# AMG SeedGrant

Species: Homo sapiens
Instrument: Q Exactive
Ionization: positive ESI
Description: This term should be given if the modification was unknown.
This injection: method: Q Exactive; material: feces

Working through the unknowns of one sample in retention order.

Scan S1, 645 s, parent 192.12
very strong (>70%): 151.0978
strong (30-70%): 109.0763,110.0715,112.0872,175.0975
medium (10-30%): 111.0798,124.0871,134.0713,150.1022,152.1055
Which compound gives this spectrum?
No confident match or formula.

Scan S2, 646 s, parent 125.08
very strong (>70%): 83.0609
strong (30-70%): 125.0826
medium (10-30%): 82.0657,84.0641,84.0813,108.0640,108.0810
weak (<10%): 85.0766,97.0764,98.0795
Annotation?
No annotation.

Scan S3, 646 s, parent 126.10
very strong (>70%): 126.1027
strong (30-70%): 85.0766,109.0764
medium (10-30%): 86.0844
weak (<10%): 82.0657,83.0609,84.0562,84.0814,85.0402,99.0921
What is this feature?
Unassigned.

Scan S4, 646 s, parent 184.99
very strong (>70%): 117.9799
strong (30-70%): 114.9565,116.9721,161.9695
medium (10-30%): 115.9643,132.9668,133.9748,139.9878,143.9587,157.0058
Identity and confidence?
Likely inorganic or metal-containing ion.

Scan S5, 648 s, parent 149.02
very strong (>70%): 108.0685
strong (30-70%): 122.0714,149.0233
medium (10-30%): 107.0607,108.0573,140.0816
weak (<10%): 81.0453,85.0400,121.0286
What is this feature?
No confident match or formula.

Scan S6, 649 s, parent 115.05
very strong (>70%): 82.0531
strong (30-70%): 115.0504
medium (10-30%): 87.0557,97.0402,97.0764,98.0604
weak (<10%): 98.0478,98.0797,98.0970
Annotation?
Low-mass fragments fit 97.0402 C4H5N2O+, 87.0557 C3H7N2O+.

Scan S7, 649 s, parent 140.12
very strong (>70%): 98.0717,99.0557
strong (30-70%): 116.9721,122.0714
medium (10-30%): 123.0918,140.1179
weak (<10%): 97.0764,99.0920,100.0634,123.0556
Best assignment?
Low-mass fragments fit 123.0918 C7H11N2+, 99.0920 C5H11N2+, 97.0764 C5H9N2+.

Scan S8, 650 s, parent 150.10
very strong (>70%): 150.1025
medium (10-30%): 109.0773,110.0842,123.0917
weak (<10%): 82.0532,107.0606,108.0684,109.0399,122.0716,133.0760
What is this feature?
No annotation.

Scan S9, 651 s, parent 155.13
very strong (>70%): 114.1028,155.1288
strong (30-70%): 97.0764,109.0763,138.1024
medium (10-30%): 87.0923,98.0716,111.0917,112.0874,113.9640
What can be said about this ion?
Low-mass fragments fit 138.1024 C7H12N3+, 114.1028 C5H12N3+, 109.0763 C6H9N2+, 97.0764 C5H9N2+, 87.0923 C4H11N2+.

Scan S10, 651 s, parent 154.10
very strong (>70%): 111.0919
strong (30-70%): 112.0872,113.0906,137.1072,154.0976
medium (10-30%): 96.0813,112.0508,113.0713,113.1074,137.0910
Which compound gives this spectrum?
Unknown.

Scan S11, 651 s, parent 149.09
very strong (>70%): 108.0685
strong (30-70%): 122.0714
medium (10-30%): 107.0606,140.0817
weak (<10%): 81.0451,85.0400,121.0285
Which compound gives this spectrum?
Not annotated.

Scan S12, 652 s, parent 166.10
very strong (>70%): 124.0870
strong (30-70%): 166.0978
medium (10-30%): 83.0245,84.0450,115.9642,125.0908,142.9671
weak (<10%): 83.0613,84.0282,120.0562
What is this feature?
Low-mass fragments fit 84.0450 C4H6NO+, 83.0245 C3H3N2O+.

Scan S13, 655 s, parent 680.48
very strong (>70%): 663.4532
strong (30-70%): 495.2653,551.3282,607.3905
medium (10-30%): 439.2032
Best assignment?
Not annotated.

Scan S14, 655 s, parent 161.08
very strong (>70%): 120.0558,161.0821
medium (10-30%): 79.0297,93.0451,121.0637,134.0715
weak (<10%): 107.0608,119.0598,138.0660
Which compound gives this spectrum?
Low-mass fragments fit 107.0608 C6H7N2+, 93.0451 C5H5N2+, 79.0297 C4H3N2+.

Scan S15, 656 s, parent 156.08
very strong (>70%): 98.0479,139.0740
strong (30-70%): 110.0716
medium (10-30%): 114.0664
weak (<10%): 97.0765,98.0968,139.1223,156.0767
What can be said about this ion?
No annotation.
